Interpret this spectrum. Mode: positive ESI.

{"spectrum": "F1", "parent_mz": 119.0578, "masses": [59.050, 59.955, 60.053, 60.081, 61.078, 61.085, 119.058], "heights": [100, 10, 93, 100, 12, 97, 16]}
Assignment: Ion formula probably C5H8N2Na+. This ion alone may not settle the call. Retention time: 0.3 min.

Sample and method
Source given for the study: environmental samples
MS platform: Q Exactive
Method: C18 reversed-phase, positive mode, Q Exactive DDA
Title: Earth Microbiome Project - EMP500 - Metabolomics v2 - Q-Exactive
